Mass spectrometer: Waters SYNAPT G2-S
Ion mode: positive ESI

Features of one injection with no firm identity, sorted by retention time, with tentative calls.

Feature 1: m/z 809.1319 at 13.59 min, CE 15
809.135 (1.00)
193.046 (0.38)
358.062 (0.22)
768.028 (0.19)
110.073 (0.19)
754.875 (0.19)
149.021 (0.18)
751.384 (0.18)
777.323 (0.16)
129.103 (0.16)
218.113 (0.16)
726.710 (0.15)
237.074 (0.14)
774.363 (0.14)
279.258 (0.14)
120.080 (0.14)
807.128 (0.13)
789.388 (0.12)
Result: Low-mass fragments fit 120.080 C8H10N+. Often a marker: 120.080 (phenylalanine immonium); isomers are possible. No confident formula. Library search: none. The spectrum may be mixed.

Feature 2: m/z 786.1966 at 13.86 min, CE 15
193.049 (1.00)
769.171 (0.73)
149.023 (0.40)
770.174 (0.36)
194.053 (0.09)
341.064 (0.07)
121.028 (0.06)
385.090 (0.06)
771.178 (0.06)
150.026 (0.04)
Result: Best ion formula, uncertain: C40H36NO16+. The spectrum may be mixed.

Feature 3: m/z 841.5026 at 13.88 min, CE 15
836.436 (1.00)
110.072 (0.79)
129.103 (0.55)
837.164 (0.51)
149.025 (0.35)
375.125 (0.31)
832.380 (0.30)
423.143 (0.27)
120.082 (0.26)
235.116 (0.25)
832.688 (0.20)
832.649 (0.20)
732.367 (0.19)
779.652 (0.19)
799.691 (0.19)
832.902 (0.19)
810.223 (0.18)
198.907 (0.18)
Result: Low-mass fragments fit 129.103 C6H13N2O+. No confident formula. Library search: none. The spectrum may be mixed.

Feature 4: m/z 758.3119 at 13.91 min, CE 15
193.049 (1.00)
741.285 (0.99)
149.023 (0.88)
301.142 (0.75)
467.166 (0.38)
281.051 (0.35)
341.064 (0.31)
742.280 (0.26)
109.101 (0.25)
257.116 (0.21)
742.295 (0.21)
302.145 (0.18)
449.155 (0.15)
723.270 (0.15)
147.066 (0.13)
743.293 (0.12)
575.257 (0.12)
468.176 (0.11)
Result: Low-mass fragments fit 147.066 C6H11O4+, 109.101 C8H13+. No confident formula. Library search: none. The spectrum may be mixed.

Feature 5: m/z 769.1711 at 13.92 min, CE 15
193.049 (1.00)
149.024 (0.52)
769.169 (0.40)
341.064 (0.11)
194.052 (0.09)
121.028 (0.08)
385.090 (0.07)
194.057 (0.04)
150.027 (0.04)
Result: Tentatively O=C1OCCOC(=O)c2ccc(cc2)C(=O)OCCOC(=O)c2ccc(cc2)C(=O)OCCOC(=O)c2ccc(cc2)C(=O)OCCOC(=O)c2ccc1cc2 (C40H32O16, [M+H]+). The spectrum may be mixed.
Ranked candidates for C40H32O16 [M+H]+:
  O=C1OCCOC(=O)c2ccc(cc2)C(=O)OCCOC(=O)c2ccc(cc2)C(=O)OCCOC(=O)c2ccc(cc2)C(=O)OCCOC(=O)c2ccc1cc2: 54%
  something else: 46%

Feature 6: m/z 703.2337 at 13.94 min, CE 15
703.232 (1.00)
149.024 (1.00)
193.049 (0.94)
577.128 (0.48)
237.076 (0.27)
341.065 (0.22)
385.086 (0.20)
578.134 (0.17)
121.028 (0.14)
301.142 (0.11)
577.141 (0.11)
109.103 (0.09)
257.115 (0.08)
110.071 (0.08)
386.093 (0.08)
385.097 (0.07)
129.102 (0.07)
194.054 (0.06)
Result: Low-mass fragments fit 110.071 C5H8N3+. No confident formula. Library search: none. The spectrum may be mixed.

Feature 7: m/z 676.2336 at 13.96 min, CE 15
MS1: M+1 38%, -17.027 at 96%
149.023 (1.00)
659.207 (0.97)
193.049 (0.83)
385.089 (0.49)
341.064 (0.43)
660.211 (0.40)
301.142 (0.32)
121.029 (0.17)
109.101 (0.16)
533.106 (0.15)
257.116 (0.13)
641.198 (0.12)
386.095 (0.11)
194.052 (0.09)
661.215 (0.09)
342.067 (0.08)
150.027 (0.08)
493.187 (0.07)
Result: Low-mass fragments fit 109.101 C8H13+. Formula candidates: C31H38N3O14+ 0.10. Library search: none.

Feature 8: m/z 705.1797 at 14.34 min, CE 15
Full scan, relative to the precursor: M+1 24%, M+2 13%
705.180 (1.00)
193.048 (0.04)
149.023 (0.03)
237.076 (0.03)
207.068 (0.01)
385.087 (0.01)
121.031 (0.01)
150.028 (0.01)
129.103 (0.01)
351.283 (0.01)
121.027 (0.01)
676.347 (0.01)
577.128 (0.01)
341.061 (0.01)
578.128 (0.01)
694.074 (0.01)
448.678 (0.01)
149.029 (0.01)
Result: No confident formula. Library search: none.

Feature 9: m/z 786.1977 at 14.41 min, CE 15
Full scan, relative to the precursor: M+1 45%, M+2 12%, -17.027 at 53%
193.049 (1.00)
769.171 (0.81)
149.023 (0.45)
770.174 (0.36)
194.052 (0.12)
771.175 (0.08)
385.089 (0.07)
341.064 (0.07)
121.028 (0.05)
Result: Best ion formula, uncertain: C40H36NO16+.

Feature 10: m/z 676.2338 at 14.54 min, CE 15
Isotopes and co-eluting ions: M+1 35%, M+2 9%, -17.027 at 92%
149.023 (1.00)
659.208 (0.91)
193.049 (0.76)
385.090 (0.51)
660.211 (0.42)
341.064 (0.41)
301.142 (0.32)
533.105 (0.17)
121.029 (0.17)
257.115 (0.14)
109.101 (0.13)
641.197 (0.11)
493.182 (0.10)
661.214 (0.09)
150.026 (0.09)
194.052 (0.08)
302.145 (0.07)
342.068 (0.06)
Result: Low-mass fragments fit 109.101 C8H13+. Formula candidates: C34H39NNaO12+ 0.09. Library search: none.

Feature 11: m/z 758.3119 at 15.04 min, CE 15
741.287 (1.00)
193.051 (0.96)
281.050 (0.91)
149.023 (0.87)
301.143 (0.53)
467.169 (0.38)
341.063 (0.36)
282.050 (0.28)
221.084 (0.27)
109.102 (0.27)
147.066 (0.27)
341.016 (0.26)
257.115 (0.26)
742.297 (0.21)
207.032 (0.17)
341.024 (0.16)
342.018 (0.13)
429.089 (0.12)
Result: Low-mass fragments fit 109.102 C8H13+. No confident formula. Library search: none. The spectrum may be mixed.

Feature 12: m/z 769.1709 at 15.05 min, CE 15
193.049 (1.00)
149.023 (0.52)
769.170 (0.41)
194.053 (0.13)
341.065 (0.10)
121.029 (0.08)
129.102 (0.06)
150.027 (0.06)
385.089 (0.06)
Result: Tentatively O=C1OCCOC(=O)c2ccc(cc2)C(=O)OCCOC(=O)c2ccc(cc2)C(=O)OCCOC(=O)c2ccc(cc2)C(=O)OCCOC(=O)c2ccc1cc2 (C40H32O16, [M+H]+). The spectrum may be mixed.
Ranked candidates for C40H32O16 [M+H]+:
  O=C1OCCOC(=O)c2ccc(cc2)C(=O)OCCOC(=O)c2ccc(cc2)C(=O)OCCOC(=O)c2ccc(cc2)C(=O)OCCOC(=O)c2ccc1cc2: 52%
  something else: 48%

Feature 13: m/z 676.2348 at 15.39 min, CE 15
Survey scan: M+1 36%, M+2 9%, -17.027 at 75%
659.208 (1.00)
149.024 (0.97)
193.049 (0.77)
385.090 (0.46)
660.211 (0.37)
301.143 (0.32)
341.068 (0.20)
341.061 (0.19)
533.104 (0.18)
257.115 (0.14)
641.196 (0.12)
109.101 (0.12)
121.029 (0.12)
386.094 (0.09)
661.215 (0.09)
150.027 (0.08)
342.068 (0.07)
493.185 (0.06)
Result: Low-mass fragments fit 109.101 C8H13+. Formula candidates: C29H43NO15P+ 0.24. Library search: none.

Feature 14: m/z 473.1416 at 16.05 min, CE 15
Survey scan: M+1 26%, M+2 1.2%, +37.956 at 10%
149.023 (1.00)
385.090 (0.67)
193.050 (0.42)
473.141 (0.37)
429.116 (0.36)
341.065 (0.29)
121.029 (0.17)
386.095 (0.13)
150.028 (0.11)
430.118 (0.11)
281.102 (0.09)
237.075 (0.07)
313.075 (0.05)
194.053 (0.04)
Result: Fragments: 341.065 C18H13O7+, 281.102 C14H17O6+, 237.075 C12H13O5+, 121.029 C7H5O2+. Ion C24H25O10+, likely [M+H]+ of C24H24O10; structure open. Likely class: Carboxylic acids and derivatives.
Ranked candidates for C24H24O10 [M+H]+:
  O=C1OCCOCCOC(=O)c2ccc(cc2)C(=O)OCCOCCOC(=O)c2ccc1cc2: 49%
  O=C1OCCOCCOC(=O)c2cccc(c2)C(=O)OCCOCCOC(=O)c2cccc1c2: 10%
  O=C1OCCOCCOC(=O)c2ccccc2C(=O)OCCOCCOC(=O)c2ccccc21: 5%
  something else: 36%

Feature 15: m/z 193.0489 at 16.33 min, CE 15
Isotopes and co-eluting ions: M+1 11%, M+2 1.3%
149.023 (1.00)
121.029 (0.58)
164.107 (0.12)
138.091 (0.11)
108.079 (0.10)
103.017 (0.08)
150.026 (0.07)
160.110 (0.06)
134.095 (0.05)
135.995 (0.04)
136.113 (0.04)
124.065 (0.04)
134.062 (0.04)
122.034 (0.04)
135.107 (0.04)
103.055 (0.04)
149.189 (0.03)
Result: Best ion formula, uncertain: C10H9O4+.

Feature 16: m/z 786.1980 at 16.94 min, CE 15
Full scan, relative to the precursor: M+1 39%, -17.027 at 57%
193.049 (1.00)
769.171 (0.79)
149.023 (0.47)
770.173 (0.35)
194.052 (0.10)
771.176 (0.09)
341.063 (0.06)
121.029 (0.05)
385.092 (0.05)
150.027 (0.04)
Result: Main product ions: 385.092 C20H17O8+, 121.029 C7H5O2+. Best ion formula, uncertain: C40H36NO16+.

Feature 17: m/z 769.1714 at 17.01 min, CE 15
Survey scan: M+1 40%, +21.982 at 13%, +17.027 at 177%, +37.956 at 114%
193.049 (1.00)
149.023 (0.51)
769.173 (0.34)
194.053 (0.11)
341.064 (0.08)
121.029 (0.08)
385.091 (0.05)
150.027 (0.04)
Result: Tentatively O=C1OCCOC(=O)c2ccc(cc2)C(=O)OCCOC(=O)c2ccc(cc2)C(=O)OCCOC(=O)c2ccc(cc2)C(=O)OCCOC(=O)c2ccc1cc2 (C40H32O16, [M+H]+).
Ranked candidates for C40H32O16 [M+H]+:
  O=C1OCCOC(=O)c2ccc(cc2)C(=O)OCCOC(=O)c2ccc(cc2)C(=O)OCCOC(=O)c2ccc(cc2)C(=O)OCCOC(=O)c2ccc1cc2: 54%
  something else: 46%

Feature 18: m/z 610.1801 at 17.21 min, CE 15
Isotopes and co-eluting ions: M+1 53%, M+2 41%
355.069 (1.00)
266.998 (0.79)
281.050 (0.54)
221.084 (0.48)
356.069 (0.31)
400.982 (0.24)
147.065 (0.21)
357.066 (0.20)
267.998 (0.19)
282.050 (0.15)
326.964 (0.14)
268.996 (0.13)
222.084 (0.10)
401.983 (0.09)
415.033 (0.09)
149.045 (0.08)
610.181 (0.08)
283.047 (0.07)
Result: Low-mass fragments fit 149.045 C6H5N4O+, 147.065 C6H11O4+. No confident formula. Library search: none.

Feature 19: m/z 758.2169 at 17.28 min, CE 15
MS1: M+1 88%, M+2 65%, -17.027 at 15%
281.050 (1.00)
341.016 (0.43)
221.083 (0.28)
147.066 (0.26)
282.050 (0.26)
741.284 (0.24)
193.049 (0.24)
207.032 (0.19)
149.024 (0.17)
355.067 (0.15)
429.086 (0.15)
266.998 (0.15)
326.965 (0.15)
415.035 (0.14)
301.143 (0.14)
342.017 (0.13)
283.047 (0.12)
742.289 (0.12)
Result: No confident formula. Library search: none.

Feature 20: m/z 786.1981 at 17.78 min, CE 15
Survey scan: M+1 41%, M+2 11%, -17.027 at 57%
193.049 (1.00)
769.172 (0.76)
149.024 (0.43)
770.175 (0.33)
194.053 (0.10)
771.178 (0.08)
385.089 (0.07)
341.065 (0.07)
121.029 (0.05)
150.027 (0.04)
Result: Peaks explained: 341.065 C18H13O7+, 121.029 C7H5O2+. Tentatively O=C1OCCOC(=O)c2ccc(cc2)C(=O)OCCOC(=O)c2ccc(cc2)C(=O)OCCOC(=O)c2ccc(cc2)C(=O)OCCOC(=O)c2ccc1cc2 (C40H32O16, [M+NH4]+).
Ranked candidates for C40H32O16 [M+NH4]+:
  O=C1OCCOC(=O)c2ccc(cc2)C(=O)OCCOC(=O)c2ccc(cc2)C(=O)OCCOC(=O)c2ccc(cc2)C(=O)OCCOC(=O)c2ccc1cc2: 53%
  something else: 47%

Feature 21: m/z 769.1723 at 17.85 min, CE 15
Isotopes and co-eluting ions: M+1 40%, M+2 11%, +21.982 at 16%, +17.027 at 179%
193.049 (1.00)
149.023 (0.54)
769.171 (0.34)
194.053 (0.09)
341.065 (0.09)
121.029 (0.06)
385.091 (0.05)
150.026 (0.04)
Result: Fragment formulas: 385.091 C20H17O8+, 341.065 C18H13O7+, 121.029 C7H5O2+. Tentatively O=C1OCCOC(=O)c2ccc(cc2)C(=O)OCCOC(=O)c2ccc(cc2)C(=O)OCCOC(=O)c2ccc(cc2)C(=O)OCCOC(=O)c2ccc1cc2 (C40H32O16, [M+H]+).
Ranked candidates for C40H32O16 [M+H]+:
  O=C1OCCOC(=O)c2ccc(cc2)C(=O)OCCOC(=O)c2ccc(cc2)C(=O)OCCOC(=O)c2ccc(cc2)C(=O)OCCOC(=O)c2ccc1cc2: 54%
  something else: 46%

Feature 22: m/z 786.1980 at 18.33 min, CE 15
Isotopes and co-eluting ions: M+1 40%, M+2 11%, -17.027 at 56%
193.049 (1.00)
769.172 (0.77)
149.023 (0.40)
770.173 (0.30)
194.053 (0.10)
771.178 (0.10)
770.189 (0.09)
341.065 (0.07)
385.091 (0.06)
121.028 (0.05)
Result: Best ion formula, uncertain: C40H36NO16+.

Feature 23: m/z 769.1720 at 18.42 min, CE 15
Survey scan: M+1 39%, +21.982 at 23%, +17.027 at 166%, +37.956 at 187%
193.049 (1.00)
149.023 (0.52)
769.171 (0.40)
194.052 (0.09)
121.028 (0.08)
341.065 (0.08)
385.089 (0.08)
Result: Tentatively O=C1OCCOC(=O)c2ccc(cc2)C(=O)OCCOC(=O)c2ccc(cc2)C(=O)OCCOC(=O)c2ccc(cc2)C(=O)OCCOC(=O)c2ccc1cc2 (C40H32O16, [M+H]+).
Ranked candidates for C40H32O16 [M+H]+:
  O=C1OCCOC(=O)c2ccc(cc2)C(=O)OCCOC(=O)c2ccc(cc2)C(=O)OCCOC(=O)c2ccc(cc2)C(=O)OCCOC(=O)c2ccc1cc2: 54%
  something else: 46%

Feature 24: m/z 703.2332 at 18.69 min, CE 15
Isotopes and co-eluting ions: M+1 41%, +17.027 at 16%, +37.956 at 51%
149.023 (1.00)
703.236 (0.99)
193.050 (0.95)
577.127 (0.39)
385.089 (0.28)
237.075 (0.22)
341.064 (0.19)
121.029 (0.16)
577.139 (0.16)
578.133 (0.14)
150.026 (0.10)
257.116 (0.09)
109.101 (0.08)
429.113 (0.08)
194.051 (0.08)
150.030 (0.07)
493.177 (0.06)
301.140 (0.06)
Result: Low-mass fragments fit 150.030 C6H4N3O2+, 109.101 C8H13+. No confident formula. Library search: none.

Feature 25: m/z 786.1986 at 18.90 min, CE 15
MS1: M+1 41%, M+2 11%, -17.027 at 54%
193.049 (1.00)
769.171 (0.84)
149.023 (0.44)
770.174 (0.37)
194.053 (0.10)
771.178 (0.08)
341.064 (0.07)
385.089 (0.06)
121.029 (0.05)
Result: Best ion formula, uncertain: C40H36NO16+.
